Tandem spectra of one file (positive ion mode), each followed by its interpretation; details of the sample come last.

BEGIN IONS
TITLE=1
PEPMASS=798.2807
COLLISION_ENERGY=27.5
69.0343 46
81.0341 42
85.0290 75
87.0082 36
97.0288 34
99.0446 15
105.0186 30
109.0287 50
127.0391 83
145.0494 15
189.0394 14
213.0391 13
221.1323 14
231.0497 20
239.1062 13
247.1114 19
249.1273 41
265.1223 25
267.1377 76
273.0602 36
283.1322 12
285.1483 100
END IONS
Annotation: Ion formula probably C36H48NO19+.
Peak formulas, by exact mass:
- 285.1483 C18H21O3+
- 273.0602 C11H13O8+
- 267.1377 C18H19O2+
- 265.1223 C18H17O2+
- 249.1273 C18H17O+
- 247.1114 C18H15O+
- 239.1062 C16H15O2+
- 231.0497 C9H11O7+
- 221.1323 C17H17+
- 213.0391 C9H9O6+
- 189.0394 C7H9O6+
- 145.0494 C6H9O4+
- 127.0391 C6H7O3+
- 109.0287 C6H5O2+
- 105.0186 C3H5O4+
- 99.0446 C5H7O2+
- 97.0288 C5H5O2+
- 87.0082 C3H3O3+
- 85.0290 C4H5O2+
- 81.0341 C5H5O+
- 69.0343 C4H5O+

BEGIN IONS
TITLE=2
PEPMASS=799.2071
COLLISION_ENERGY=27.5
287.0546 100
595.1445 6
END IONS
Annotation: Ion formula probably C38H39O19+. Class: Flavonoids.
Peak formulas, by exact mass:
- 595.1445 C30H27O13+
- 287.0546 C15H11O6+

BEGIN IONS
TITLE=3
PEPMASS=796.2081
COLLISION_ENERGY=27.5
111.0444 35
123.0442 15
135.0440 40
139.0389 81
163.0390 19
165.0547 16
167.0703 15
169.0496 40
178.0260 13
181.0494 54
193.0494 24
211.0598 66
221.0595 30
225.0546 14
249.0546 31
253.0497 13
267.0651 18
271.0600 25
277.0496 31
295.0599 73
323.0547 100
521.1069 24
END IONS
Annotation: C38H38NO18+; most likely C38H34O18 as [M+NH4]+. No structure assigned.
Peak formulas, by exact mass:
- 521.1069 C27H21O11+
- 323.0547 C18H11O6+
- 295.0599 C17H11O5+
- 277.0496 C17H9O4+
- 271.0600 C15H11O5+
- 267.0651 C16H11O4+
- 253.0497 C15H9O4+
- 249.0546 C16H9O3+
- 225.0546 C14H9O3+
- 221.0595 C15H9O2+
- 211.0598 C10H11O5+
- 193.0494 C10H9O4+
- 181.0494 C9H9O4+
- 178.0260 C9H6O4+•
- 169.0496 C8H9O4+
- 167.0703 C9H11O3+
- 165.0547 C9H9O3+
- 163.0390 C9H7O3+
- 139.0389 C7H7O3+
- 135.0440 C8H7O2+
- 123.0442 C7H7O2+
- 111.0444 C6H7O2+

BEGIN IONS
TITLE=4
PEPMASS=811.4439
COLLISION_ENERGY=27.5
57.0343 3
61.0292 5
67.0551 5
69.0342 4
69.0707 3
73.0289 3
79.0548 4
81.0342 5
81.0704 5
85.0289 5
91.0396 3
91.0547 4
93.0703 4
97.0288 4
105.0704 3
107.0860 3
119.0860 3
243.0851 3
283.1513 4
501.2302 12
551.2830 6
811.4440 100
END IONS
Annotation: Ion formula probably C40H68NaO15+.
Peak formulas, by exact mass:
- 811.4440 precursor
- 551.2830 C27H44NaO10+
- 501.2302 C22H38NaO11+
- 283.1513 C13H24NaO5+
- 243.0851 C9H16NaO6+
- 119.0860 C9H11+
- 107.0860 C8H11+
- 105.0704 C8H9+
- 97.0288 C5H5O2+
- 93.0703 C7H9+
- 91.0547 C7H7+
- 91.0396 C3H7O3+
- 85.0289 C4H5O2+
- 81.0704 C6H9+
- 81.0342 C5H5O+
- 79.0548 C6H7+
- 73.0289 C3H5O2+
- 69.0707 C5H9+
- 69.0342 C4H5O+
- 67.0551 C5H7+
- 61.0292 C2H5O2+
- 57.0343 C3H5O+

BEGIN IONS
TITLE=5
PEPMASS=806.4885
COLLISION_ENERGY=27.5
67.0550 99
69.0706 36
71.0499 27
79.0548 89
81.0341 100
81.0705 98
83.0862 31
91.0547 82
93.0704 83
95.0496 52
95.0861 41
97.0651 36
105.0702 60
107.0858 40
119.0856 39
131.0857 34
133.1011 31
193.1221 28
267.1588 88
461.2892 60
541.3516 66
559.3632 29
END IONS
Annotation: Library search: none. No confident formula. Fragments with one fitting formula: 133.1011 C10H13+, 131.0857 C10H11+, 119.0856 C9H11+, 107.0858 C8H11+, 105.0702 C8H9+, 97.0651 C6H9O+, 95.0861 C7H11+, 95.0496 C6H7O+, 93.0704 C7H9+, 91.0547 C7H7+, 83.0862 C6H11+, 81.0705 C6H9+, 81.0341 C5H5O+, 79.0548 C6H7+. Commonly read as 91.0547 (benzyl or tropylium), though other structures fit.

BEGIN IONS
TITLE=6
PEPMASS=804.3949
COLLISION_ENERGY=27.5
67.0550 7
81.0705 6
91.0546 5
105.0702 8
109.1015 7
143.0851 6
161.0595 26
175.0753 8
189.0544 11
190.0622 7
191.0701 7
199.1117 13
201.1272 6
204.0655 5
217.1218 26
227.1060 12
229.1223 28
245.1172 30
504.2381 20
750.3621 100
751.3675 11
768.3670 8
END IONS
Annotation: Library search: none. No confident formula. Fragments with one fitting formula: 109.1015 C8H13+, 105.0702 C8H9+, 91.0546 C7H7+.

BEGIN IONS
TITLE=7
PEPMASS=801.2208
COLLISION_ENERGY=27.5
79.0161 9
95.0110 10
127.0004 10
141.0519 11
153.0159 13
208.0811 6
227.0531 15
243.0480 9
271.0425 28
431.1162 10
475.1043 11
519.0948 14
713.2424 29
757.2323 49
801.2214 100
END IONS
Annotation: Ion formula probably C36H42NaO19+.
Peak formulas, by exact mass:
- 801.2214 precursor
- 757.2323 C35H42NaO17+ (loss of CO2)
- 713.2424 C34H42NaO15+ (loss of C2O4)
- 519.0948 C18H24NaO16+
- 475.1043 C26H19O9+
- 431.1162 C16H24NaO12+
- 271.0425 C9H12NaO8+
- 243.0480 C8H12NaO7+
- 227.0531 C8H12NaO6+
- 153.0159 C5H6NaO4+
- 141.0519 C5H10NaO3+
- 127.0004 C3H4NaO4+
- 95.0110 C3H4NaO2+
- 79.0161 C3H4NaO+

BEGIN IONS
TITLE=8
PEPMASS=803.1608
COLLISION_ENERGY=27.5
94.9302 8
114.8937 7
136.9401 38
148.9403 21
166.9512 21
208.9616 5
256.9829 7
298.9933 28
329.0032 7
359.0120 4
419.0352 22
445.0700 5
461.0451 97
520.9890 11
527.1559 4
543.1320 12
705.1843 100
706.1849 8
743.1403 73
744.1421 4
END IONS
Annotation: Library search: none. No confident formula. Mass differences fit C2H4O2 to 743.1403, H3PO4 to 705.1843.

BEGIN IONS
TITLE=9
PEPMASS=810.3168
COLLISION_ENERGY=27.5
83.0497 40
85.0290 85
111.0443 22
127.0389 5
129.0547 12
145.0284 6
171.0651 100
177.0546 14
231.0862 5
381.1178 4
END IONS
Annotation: Ion formula probably C38H52NO18+.
Peak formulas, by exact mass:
- 381.1178 C18H21O9+
- 231.0862 C10H15O6+
- 177.0546 C10H9O3+
- 171.0651 C8H11O4+
- 145.0284 C9H5O2+
- 129.0547 C6H9O3+
- 127.0389 C6H7O3+
- 111.0443 C6H7O2+
- 85.0290 C4H5O2+
- 83.0497 C5H7O+

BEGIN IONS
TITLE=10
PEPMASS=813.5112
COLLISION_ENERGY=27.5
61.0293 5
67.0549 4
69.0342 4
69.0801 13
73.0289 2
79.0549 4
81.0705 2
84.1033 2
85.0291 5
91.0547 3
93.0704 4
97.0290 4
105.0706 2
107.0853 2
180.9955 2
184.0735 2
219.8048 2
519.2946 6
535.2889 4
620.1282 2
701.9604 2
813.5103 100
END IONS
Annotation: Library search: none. No confident formula. Fragments with one fitting formula: 107.0853 C8H11+, 97.0290 C5H5O2+, 93.0704 C7H9+, 91.0547 C7H7+, 81.0705 C6H9+, 79.0549 C6H7+, 73.0289 C3H5O2+. Commonly read as 91.0547 (benzyl or tropylium), though other structures fit.

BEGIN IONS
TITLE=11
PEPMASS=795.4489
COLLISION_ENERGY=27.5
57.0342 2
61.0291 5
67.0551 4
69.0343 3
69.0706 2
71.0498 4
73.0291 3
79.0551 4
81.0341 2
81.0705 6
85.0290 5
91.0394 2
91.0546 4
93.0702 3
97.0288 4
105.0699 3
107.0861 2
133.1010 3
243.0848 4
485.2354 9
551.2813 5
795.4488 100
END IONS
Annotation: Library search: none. No confident formula. Fragments with one fitting formula: 133.1010 C10H13+, 107.0861 C8H11+, 105.0699 C8H9+, 97.0288 C5H5O2+, 93.0702 C7H9+, 91.0546 C7H7+, 91.0394 C3H7O3+, 85.0290 C4H5O2+, 81.0705 C6H9+, 81.0341 C5H5O+. Commonly read as 91.0546 (benzyl or tropylium), though other structures fit.

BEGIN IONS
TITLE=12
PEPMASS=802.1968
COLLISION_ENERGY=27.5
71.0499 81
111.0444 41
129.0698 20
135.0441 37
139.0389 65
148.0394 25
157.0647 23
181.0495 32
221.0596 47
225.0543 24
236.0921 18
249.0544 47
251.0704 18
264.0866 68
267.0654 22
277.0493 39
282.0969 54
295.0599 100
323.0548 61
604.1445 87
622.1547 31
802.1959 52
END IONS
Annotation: Ion formula probably C40H36NO17+.
Peak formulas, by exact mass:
- 802.1959 precursor
- 622.1547 C31H28NO13+ (loss of C9H8O4)
- 604.1445 C31H26NO12+ (loss of C9H10O5)
- 323.0548 C18H11O6+
- 295.0599 C17H11O5+
- 282.0969 C13H16NO6+
- 277.0493 C17H9O4+
- 267.0654 C16H11O4+
- 264.0866 C13H14NO5+
- 251.0704 C16H11O3+
- 249.0544 C16H9O3+
- 236.0921 C12H14NO4+
- 225.0543 C14H9O3+
- 221.0596 C15H9O2+
- 181.0495 C9H9O4+
- 157.0647 C11H9O+
- 148.0394 C8H6NO2+
- 139.0389 C7H7O3+
- 135.0441 C8H7O2+
- 129.0698 C10H9+
- 111.0444 C6H7O2+
- 71.0499 C4H7O+

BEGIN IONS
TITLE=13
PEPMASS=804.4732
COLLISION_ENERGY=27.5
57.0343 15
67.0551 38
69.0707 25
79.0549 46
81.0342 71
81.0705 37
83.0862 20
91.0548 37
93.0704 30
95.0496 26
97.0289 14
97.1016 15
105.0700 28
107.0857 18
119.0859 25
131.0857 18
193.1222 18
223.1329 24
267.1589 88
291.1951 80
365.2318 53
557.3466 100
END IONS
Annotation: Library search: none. No confident formula. Fragments with one fitting formula: 131.0857 C10H11+, 119.0859 C9H11+, 107.0857 C8H11+, 105.0700 C8H9+, 97.1016 C7H13+, 97.0289 C5H5O2+, 95.0496 C6H7O+, 93.0704 C7H9+, 91.0548 C7H7+, 81.0705 C6H9+. Commonly read as 91.0548 (benzyl or tropylium), though other structures fit.

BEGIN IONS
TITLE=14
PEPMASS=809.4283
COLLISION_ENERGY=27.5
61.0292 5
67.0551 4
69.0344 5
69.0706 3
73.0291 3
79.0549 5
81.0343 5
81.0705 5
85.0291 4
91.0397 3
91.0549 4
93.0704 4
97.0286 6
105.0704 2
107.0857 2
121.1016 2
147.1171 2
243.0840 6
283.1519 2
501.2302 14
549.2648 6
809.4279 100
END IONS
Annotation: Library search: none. No confident formula. Fragments with one fitting formula: 147.1171 C11H15+, 121.1016 C9H13+, 107.0857 C8H11+, 105.0704 C8H9+, 97.0286 C5H5O2+, 93.0704 C7H9+, 85.0291 C4H5O2+, 81.0705 C6H9+.

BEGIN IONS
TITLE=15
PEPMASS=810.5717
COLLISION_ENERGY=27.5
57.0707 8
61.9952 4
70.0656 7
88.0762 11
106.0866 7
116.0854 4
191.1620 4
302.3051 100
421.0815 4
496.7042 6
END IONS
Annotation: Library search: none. No confident formula. Fragments with one fitting formula: 106.0866 C4H12NO2+, 88.0762 C4H10NO+, 70.0656 C4H8N+.

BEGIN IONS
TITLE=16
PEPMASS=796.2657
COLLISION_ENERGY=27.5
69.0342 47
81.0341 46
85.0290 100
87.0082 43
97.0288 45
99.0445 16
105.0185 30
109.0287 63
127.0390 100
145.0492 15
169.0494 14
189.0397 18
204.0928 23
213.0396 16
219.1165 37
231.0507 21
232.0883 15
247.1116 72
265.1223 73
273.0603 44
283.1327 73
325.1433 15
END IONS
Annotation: Ion formula probably C36H46NO19+.
Peak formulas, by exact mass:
- 325.1433 C20H21O4+
- 283.1327 C18H19O3+
- 273.0603 C11H13O8+
- 265.1223 C18H17O2+
- 247.1116 C18H15O+
- 232.0883 C17H12O+•
- 231.0507 C9H11O7+
- 219.1165 C17H15+
- 213.0396 C9H9O6+
- 204.0928 C16H12+•
- 189.0397 C7H9O6+
- 169.0494 C8H9O4+
- 145.0492 C6H9O4+
- 127.0390 C6H7O3+
- 109.0287 C6H5O2+
- 105.0185 C3H5O4+
- 99.0445 C5H7O2+
- 97.0288 C5H5O2+
- 87.0082 C3H3O3+
- 85.0290 C4H5O2+
- 81.0341 C5H5O+
- 69.0342 C4H5O+

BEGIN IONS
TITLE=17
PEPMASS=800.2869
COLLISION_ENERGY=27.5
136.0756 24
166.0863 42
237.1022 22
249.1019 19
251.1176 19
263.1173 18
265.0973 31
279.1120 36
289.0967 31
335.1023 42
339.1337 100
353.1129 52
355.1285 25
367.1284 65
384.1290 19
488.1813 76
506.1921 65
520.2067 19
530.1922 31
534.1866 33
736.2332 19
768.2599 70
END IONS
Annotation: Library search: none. No confident formula. Fragments with one fitting formula: 136.0756 C8H10NO+. Commonly read as 136.0756 (tyrosine immonium), though other structures fit.

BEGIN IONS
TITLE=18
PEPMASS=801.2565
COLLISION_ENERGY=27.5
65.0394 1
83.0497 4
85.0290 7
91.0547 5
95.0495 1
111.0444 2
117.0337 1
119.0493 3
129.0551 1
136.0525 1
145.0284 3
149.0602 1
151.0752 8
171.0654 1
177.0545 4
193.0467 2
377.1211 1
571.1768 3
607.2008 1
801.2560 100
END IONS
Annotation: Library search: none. No confident formula. Fragments with one fitting formula: 171.0654 C8H11O4+, 129.0551 C6H9O3+, 111.0444 C6H7O2+, 95.0495 C6H7O+, 91.0547 C7H7+, 85.0290 C4H5O2+, 83.0497 C5H7O+. Commonly read as 91.0547 (benzyl or tropylium), though other structures fit.

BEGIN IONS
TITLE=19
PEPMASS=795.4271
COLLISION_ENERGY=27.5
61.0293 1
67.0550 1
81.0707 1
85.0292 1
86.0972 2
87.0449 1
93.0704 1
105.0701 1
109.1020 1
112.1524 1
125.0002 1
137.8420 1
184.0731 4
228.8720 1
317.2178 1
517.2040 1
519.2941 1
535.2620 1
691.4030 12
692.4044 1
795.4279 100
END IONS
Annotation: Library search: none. No confident formula. Fragments with one fitting formula: 105.0701 C8H9+, 93.0704 C7H9+.

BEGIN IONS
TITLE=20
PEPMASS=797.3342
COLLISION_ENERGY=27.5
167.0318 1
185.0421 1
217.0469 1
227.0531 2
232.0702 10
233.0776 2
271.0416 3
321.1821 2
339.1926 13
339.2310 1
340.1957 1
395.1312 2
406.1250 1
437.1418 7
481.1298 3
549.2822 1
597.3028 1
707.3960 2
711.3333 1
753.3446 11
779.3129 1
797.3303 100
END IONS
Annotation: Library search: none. No confident formula. Mass differences fit CO2 to 753.3446, C3H2O3 to 711.3333.

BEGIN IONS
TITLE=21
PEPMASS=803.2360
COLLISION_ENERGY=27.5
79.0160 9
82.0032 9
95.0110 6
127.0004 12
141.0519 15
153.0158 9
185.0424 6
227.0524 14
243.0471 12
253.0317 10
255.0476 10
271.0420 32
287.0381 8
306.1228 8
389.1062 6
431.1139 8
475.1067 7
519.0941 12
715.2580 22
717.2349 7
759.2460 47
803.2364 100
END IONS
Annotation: Ion formula probably C36H44NaO19+.
Peak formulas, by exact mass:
- 803.2364 precursor
- 759.2460 C35H44NaO17+ (loss of CO2)
- 715.2580 C34H44NaO15+ (loss of C2O4)
- 475.1067 C17H24NaO14+
- 431.1139 C25H19O7+
- 389.1062 C14H22NaO11+
- 306.1228 C18H19NaO3+•
- 287.0381 C9H12NaO9+
- 271.0420 C9H12NaO8+
- 255.0476 C9H12NaO7+
- 253.0317 C9H10NaO7+
- 243.0471 C8H12NaO7+
- 227.0524 C8H12NaO6+
- 185.0424 C6H10NaO5+
- 153.0158 C5H6NaO4+
- 141.0519 C5H10NaO3+
- 127.0004 C3H4NaO4+
- 95.0110 C3H4NaO2+
- 79.0160 C3H4NaO+

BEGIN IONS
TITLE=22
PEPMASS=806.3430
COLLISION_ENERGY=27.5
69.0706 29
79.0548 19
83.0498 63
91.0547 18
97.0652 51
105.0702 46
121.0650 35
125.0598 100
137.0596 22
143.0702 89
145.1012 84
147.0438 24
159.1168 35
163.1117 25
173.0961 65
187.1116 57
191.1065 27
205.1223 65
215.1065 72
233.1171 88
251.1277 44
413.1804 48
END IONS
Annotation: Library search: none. No confident formula. Fragments with one fitting formula: 163.1117 C11H15O+, 159.1168 C12H15+, 145.1012 C11H13+, 143.0702 C7H11O3+, 125.0598 C7H9O2+, 121.0650 C8H9O+, 105.0702 C8H9+, 97.0652 C6H9O+, 91.0547 C7H7+, 83.0498 C5H7O+, 79.0548 C6H7+. Commonly read as 91.0547 (benzyl or tropylium), though other structures fit.
